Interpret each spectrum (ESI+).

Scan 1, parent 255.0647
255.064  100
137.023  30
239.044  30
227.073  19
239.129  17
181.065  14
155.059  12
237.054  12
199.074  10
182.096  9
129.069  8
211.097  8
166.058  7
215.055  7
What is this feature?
Tentative composition C15H11O4+. Observed at 3.9 min.

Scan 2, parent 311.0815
156.077  100 [C6H10N3O2+ (*Nc1cc(OC)nc(OC)n1)]
108.045  44 [C6H6NO+]
156.011  23 [C6H6NO2S+ (*S(=O)(=O)c1ccc(N)cc1)]
173.059  20
92.050  16 [C6H6N+ (*c1ccc(N)cc1)]
154.062  13
311.081  13 [C12H15N4O4S+ (precursor)]
245.104  12 [C12H13N4O2+ (loss of H2O2S)]
155.068  9
141.054  9 [C7H9O3+ (loss of C5H6N4OS)]
218.023  8 [C6H8N3O4S+ (*S(=O)(=O)Nc1cc(OC)nc(OC)n1)]
157.079  8
230.079  6
127.050  5 [C5H7N2O2+ (loss of C7H8N2O2S)]
What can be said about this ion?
Likely Sulfadimethoxine, COc1cc(NS(=O)(=O)c2ccc(N)cc2)nc(OC)n1 (C12H14N4O4S, [M+H]+). Class: Benzene and substituted derivatives. This scan alone may not settle the call. (p = 0.74). Observed at 3.9 min.
Candidates for C12H14N4O4S [M+H]+, with the chance of each: Sulfadimethoxine, COc1cc(NS(=O)(=O)c2ccc(N)cc2)nc(OC)n1 0.74; Sulfadoxine, COc1ncnc(NS(=O)(=O)c2ccc(N)cc2)c1OC 0.07; sulphamoprine, COc1cc(OC)nc(NS(=O)(=O)c2ccc(N)cc2)n1 0.06; other 0.13

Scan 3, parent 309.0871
263.082  100 [C16H11N2O2+ (loss of CH2O2)]
206.083  35
292.227  23
264.084  19
235.086  12 [C15H11N2O+ (loss of C2H2O3)]
207.092  9 [C14H11N2+ (loss of C3H2O4)]
281.091  8 [C16H13N2O3+ (loss of CO)]
234.077  8
205.077  7 [C14H9N2+ (loss of C3H4O4)]
180.076  6
Best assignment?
Likely Flazin, O=C(O)c1cc2c([nH]c3ccccc32)c(-c2ccc(CO)o2)n1 (C17H12N2O4, [M+H]+). (p = 0.79). Observed at 4.1 min.
Candidates for C17H12N2O4 [M+H]+, with the chance of each: Flazin, O=C(O)c1cc2c([nH]c3ccccc32)c(-c2ccc(CO)o2)n1 0.79; other 0.21

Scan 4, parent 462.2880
150.058  100 [C5H12NO2S+]
133.031  99 [C5H9O2S+]
104.053  61 [C4H10NS+]
125.095  11 [C8H13O+]
102.055  10 [C4H8NO2+]
97.101  8 [C7H13+]
134.034  6
277.216  5
151.060  5
189.110  5 [C9H17O4+]
What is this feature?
Tentative composition C23H44NO6S+. (p = 0.52). Observed at 3.9 min.

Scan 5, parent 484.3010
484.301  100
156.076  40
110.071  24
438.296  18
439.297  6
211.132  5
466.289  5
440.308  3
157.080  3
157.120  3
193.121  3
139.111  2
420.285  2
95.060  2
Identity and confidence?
Precursor loses H2O to 466.289, CH2O2 to 438.296. Formula candidates: C24H42N3O7+ (93% of fragment height). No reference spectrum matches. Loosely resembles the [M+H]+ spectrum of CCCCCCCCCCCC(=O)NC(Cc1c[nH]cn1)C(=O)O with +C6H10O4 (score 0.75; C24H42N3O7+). Observed at 3.9 min.

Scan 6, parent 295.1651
195.112  100 [C10H15N2O2+ (loss of C5H8O2)]
295.165  77 [C15H23N2O4+ (precursor)]
133.075  18 [C8H9N2+ (loss of C7H14O4)]
177.102  16 [C10H13N2O+ (loss of C5H10O3)]
196.115  9
95.060  5 [C5H7N2+]
101.061  5
197.123  5
Annotation?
Tentative composition C15H23N2O4+. (p = 0.61). Observed at 2.1 min.

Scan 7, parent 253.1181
253.118  100 [C12H17N2O4+ (precursor)]
135.092  69 [C8H11N2+ (loss of C4H6O4)]
175.087  68 [C10H11N2O+ (loss of C2H6O3)]
207.113  67 [C11H15N2O2+ (loss of CH2O2)]
189.102  56 [C11H13N2O+ (loss of CH2O2 + H2O)]
149.107  47 [C9H13N2+ (loss of C3H4O4)]
161.106  36 [C10H13N2+ (loss of C2H4O4)]
208.119  36
193.097  32 [C10H13N2O2+ (loss of C2H4O2)]
147.091  27 [C9H11N2+ (loss of C3H6O4)]
235.107  23 [C12H15N2O3+ (loss of H2O)]
173.108  20 [C11H13N2+ (loss of CH4O4)]
148.096  17 [C6H14NO3+ (loss of C6H3NO)]
194.105  17
What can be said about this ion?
Tentatively 3-ethyl-2,5-pyrazinedipropanoic acid, CCc1nc(CCC(=O)O)cnc1CCC(=O)O (C12H16N2O4, [M+H]+). (p = 0.56). Observed at 2.5 min.
Candidates for C12H16N2O4 [M+H]+, with the chance of each: 3-ethyl-2,5-pyrazinedipropanoic acid, CCc1nc(CCC(=O)O)cnc1CCC(=O)O 0.56; Cc1nc(CCC(=O)O)c(C)nc1CCC(=O)O 0.11; other 0.33

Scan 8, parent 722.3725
173.128  100 [C8H17N2O2+]
244.093  79
201.122  51 [C9H17N2O3+]
444.210  42
391.160  31
120.080  30 [C8H10N+]
504.245  25
522.253  24
329.182  23
591.275  19
373.148  17
228.135  16
227.066  16
563.281  13
What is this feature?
C33H52N7O11+; most likely C33H51N7O11 as [M+H]+. No structure assigned. (p = 0.85). Observed at 3.5 min.

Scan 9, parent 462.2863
133.031  100 [C5H9O2S+]
150.057  84 [C5H12NO2S+]
104.052  56 [C4H10NS+]
102.054  13 [C4H8NO2+]
125.095  10 [C8H13O+]
277.214  7 [C18H29O2+ (loss of C5H15NO4S)]
161.132  5 [C12H17+]
97.100  5 [C7H13+]
107.086  5 [C8H11+]
134.037  4
151.060  4
105.055  4
What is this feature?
Tentative composition C23H44NO6S+. (p = 0.52). Observed at 3.8 min.

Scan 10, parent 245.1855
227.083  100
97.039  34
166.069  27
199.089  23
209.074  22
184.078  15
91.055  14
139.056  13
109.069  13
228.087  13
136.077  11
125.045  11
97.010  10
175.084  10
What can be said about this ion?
Ion formula C12H25N2O3+; adduct and structure open. This scan alone may not settle the call. Some main peaks are unassigned, so the spectrum may be mixed. Observed at 2.5 min.

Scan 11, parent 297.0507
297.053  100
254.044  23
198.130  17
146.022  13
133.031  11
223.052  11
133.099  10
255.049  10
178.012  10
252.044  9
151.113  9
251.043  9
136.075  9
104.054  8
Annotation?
Tentative composition C15H9N2O5+. This scan alone may not settle the call. Observed at 3.9 min.

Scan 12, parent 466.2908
466.291  100 [C24H40N3O6+ (precursor)]
420.285  55 [C23H38N3O4+ (loss of CH2O2)]
110.071  32 [C5H8N3+]
156.077  25 [C6H10N3O2+]
422.299  20 [C23H40N3O4+ (loss of CO2)]
139.049  12 [C6H7N2O2+]
421.286  11
137.047  9
423.305  6
112.087  4 [C5H10N3+]
139.110  4
367.183  4 [C18H27N2O6+ (loss of C6H13N)]
402.274  3 [C23H36N3O3+ (loss of CH2O2 + H2O)]
147.119  3
What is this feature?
Tentative composition C24H40N3O6+. (p = 0.69). Observed at 4.1 min.

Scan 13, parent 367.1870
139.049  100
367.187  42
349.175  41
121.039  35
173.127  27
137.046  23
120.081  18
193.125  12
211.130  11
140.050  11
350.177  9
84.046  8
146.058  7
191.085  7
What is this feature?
Precursor loses H2O to 349.175. Formula candidates: C15H31N2O6S+ (82% of fragment height). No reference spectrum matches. Observed at 3.1 min.

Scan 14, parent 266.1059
183.021  100
121.051  99 [C5H5N4+ (loss of C6H11NOS)]
180.033  70 [C6H6N5S+ (loss of C5H10O)]
167.043  32
151.007  28 [C5H3N4S+ (loss of C6H13NO)]
135.055  25 [C7H7N2O+ (loss of C4H9N3S)]
152.056  23 [C5H6N5O+ (loss of C6H10S)]
195.020  21
150.041  15 [C5H4N5O+ (loss of C6H12S)]
198.043  14 [C6H8N5OS+ (loss of C5H8)]
135.029  14 [C5H3N4O+ (loss of C6H13NS)]
108.042  13
188.093  12 [C9H10N5+ (loss of C2H6OS)]
134.047  12 [C5H4N5+ (loss of C6H12OS)]
Best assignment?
C11H16N5OS+; most likely C11H15N5OS as [M+H]+. No structure assigned. (p = 0.87). Observed at 3.7 min.
Candidates for C11H15N5OS [M+H]+, with the chance of each: CC(C)=CCNc1nc(S(C)=O)nc2nc[nH]c12 (in silico) 0.20; other 0.80

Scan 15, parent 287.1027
103.055  100 [C8H7+ (loss of C7H8N2O4)]
139.050  74 [C6H7N2O2+ (loss of C9H8O2)]
186.092  51 [C12H12NO+ (loss of C3H3NO3)]
107.049  44 [C7H7O+ (loss of C8H8N2O3)]
287.100  40 [C15H15N2O4+ (precursor)]
121.041  36 [C6H5N2O+ (loss of C9H10O3)]
131.051  27
170.096  25 [C12H12N+ (loss of C3H3NO4)]
187.094  14
104.058  13
171.099  10
180.080  9 [C13H10N+ (loss of C2H5NO4)]
116.072  9 [C5H10NO2+ (loss of C10H5NO2)]
176.057  9
Which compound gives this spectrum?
C15H15N2O4+; most likely C15H14N2O4 as [M+H]+. No structure assigned. This scan alone may not settle the call. (p = 0.75). Observed at 2.3 min.

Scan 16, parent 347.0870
283.071  100 [C15H11N2O4+ (loss of CH2O2 + H2O)]
301.081  81 [C15H13N2O5+ (loss of CH2O2)]
239.082  44 [C14H11N2O2+ (loss of C2H4O5)]
210.054  32 [C13H8NO2+ (loss of C3H7NO5)]
228.066  30 [C13H10NO3+ (loss of C3H5NO4)]
212.068  24 [C13H10NO2+ (loss of C3H5NO5)]
284.076  20
237.065  17 [C14H9N2O2+ (loss of C2H6O5)]
211.086  17 [C13H11N2O+ (loss of C3H4O6)]
257.091  14 [C14H13N2O3+ (loss of C2H2O4)]
211.061  13 [C10H11O5+ (loss of C6H4N2O2)]
285.084  13 [C15H13N2O4+ (loss of CH2O3)]
250.143  12
249.129  11
What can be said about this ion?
C16H15N2O7+; most likely C16H14N2O7 as [M+H]+. No structure assigned. (p = 0.74). Observed at 3.0 min.

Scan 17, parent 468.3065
344.173  100
156.076  96 [C6H10N3O2+]
468.307  67 [C24H42N3O6+ (precursor)]
110.071  51 [C5H8N3+]
466.291  39
285.158  19
422.298  17 [C23H40N3O4+ (loss of CH2O2)]
343.167  15
420.282  14 [C23H38N3O4+ (loss of CH4O2)]
345.181  14
453.296  8
95.061  6 [C5H7N2+]
271.143  6
136.076  6 [C8H10NO+]
What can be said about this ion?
Tentative composition C24H42N3O6+. This scan alone may not settle the call. (p = 0.76). Observed at 3.9 min.

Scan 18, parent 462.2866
133.032  100 [C5H9O2S+]
150.059  61 [C5H12NO2S+]
104.051  30 [C4H10NS+]
110.070  23
134.033  15
163.112  14 [C11H15O+]
157.131  12
185.129  12
383.193  11
102.055  11 [C4H8NO2+]
209.095  10 [C15H13O+]
139.048  10
447.191  10
255.146  9
Annotation?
Tentative composition C23H44NO6S+. This scan alone may not settle the call. (p = 0.77). Observed at 3.8 min.

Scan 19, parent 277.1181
120.081  100 [C8H10N+ (loss of C6H7NO4)]
186.090  17 [C12H12NO+ (loss of C2H5NO3)]
103.053  13 [C8H7+ (loss of C6H10N2O4)]
231.113  11 [C13H15N2O2+ (loss of CH2O2)]
121.083  8
84.044  8 [C4H6NO+ (loss of C10H11NO3)]
188.083  6
201.070  5
233.119  4
Annotation?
Tentative composition C14H17N2O4+. Class: Carboxylic acids and derivatives. (p = 0.66). Observed at 2.1 min.

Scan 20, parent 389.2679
253.085  100
353.251  91
285.112  86
161.059  65 [C10H9O2+]
211.149  64 [C16H19+ (loss of C8H18O4)]
283.096  56
221.059  53
183.116  39 [C14H15+]
252.187  38
371.255  37 [C24H35O3+ (loss of H2O)]
133.101  37 [C10H13+]
159.117  35 [C12H15+]
197.132  34 [C15H17+ (loss of C9H20O4)]
157.102  34 [C12H13+]
What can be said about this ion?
Tentative composition C24H37O4+. (p = 0.84). Observed at 4.0 min.

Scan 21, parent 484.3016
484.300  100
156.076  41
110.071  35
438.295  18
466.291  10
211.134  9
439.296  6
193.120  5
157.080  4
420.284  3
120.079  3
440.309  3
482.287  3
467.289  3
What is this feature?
Precursor loses H2O to 466.291, CH2O2 to 438.295. Formula candidates: C24H42N3O7+ (89% of fragment height). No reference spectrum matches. Observed at 4.0 min.

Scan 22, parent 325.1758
325.176  100 [C16H25N2O5+ (precursor)]
225.123  46 [C11H17N2O3+ (loss of C5H8O2)]
207.112  36 [C11H15N2O2+ (loss of C5H10O3)]
126.054  11 [C6H8NO2+ (loss of C10H17NO3)]
307.164  9 [C16H23N2O4+ (loss of H2O)]
226.126  6
125.072  5 [C6H9N2O+]
124.063  4
208.116  3
163.087  3 [C9H11N2O+ (loss of C7H14O4)]
189.102  2 [C11H13N2O+ (loss of C5H12O4)]
What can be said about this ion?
Tentative composition C16H25N2O5+. This scan alone may not settle the call. (p = 0.71). Observed at 2.7 min.

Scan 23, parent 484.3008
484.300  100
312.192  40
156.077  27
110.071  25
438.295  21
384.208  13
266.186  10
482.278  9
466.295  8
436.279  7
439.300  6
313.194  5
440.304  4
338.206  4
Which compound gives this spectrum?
Precursor loses H2O to 466.295, CH2O2 to 438.295. Formula: undetermined. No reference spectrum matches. Observed at 3.7 min.

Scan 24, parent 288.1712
183.091  100 [C12H11N2+ (loss of C4H11NO2)]
156.080  69 [C11H10N+ (loss of C5H12N2O2)]
168.082  40 [C12H10N+ (loss of C4H12N2O2)]
169.075  19 [C11H9N2+ (loss of C5H13NO2)]
229.098  17 [C13H13N2O2+ (loss of C3H9N)]
167.069  8
185.104  7
184.080  7
130.067  6
144.082  5 [C10H10N+ (loss of C6H12N2O2)]
129.069  5 [C10H9+ (loss of C6H13N3O2)]
201.103  4 [C12H13N2O+ (loss of C4H9NO)]
114.068  4
128.062  4
Which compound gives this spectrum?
Tentative composition C16H22N3O2+. (p = 0.62). Observed at 2.0 min.

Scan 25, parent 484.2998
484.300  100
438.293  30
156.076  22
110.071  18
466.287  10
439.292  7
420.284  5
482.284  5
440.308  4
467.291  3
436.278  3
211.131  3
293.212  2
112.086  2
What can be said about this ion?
Precursor loses H2O to 466.287, CO2 to 440.308, CH2O2 to 438.293, CH2O2 + H2O to 420.284. Formula candidates: C24H42N3O7+ (100% of fragment height). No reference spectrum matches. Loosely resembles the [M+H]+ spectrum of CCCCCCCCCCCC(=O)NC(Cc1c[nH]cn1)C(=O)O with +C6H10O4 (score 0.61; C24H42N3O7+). Observed at 3.8 min.

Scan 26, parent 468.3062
468.305  100 [C24H42N3O6+ (precursor)]
156.077  81
110.071  42 [C5H8N3+]
422.302  34 [C23H40N3O4+ (loss of CH2O2)]
139.051  20 [C6H7N2O2+]
466.295  15
423.308  11
161.132  8 [C12H17+]
133.100  7 [C10H13+]
157.076  7 [C10H9N2+]
420.288  7 [C23H38N3O4+ (loss of CH4O2)]
451.289  6
125.091  6
181.098  5 [C9H13N2O2+]
Best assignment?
Tentative composition C24H42N3O6+. This scan alone may not settle the call. (p = 0.74). Observed at 4.0 min.

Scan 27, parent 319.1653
229.132  100 [C14H17N2O+ (loss of C3H6O3)]
148.074  69 [C9H10NO+ (loss of C8H13NO3)]
257.128  65 [C15H17N2O2+ (loss of C2H6O2)]
166.087  54 [C9H12NO2+ (loss of C8H11NO2)]
194.080  46 [C10H12NO3+ (loss of C7H11NO)]
134.060  39 [C8H8NO+ (loss of C9H15NO3)]
201.138  30 [C13H17N2+ (loss of C4H6O4)]
230.138  30 [C11H20NO4+ (loss of C6H3N)]
289.160  26
271.140  22 [C16H19N2O2+ (loss of CH4O2)]
215.114  17
149.084  17
258.124  17
135.070  16
Annotation?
C17H23N2O4+; most likely C17H22N2O4 as [M+H]+. No structure assigned. This scan alone may not settle the call. (p = 0.71). Observed at 3.9 min.

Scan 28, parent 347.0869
283.071  100 [C15H11N2O4+ (loss of CH2O2 + H2O)]
301.081  61 [C15H13N2O5+ (loss of CH2O2)]
210.054  49 [C13H8NO2+ (loss of C3H7NO5)]
239.081  33 [C14H11N2O2+ (loss of C2H4O5)]
228.064  26 [C13H10NO3+ (loss of C3H5NO4)]
212.070  25 [C13H10NO2+ (loss of C3H5NO5)]
237.066  18 [C14H9N2O2+ (loss of C2H6O5)]
284.074  15
302.084  10
238.071  9
184.074  8 [C12H10NO+ (loss of C4H5NO6)]
255.076  7 [C14H11N2O3+ (loss of C2H4O4)]
267.074  7 [C15H11N2O3+ (loss of CH4O4)]
265.062  6 [C15H9N2O3+ (loss of CH6O4)]
Identity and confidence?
C16H15N2O7+; most likely C16H14N2O7 as [M+H]+. No structure assigned. (p = 0.77). Observed at 2.9 min.

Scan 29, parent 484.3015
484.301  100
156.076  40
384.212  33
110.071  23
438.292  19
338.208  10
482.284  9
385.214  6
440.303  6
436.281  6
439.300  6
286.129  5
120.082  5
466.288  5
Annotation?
Formula candidates: C24H42N3O7+ (96% of fragment height). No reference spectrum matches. Observed at 3.7 min.

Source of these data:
Organism or sample type: Mus musculus
Mass spectrometer: impact
Method: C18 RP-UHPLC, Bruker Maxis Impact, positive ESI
Material: caecum tissue
Health: healthy
Extract: methanol-water (1:1)
Study: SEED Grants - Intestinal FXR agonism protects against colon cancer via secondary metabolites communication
Tags: SEED Grants, Mouse, GNPS, Metabolomics
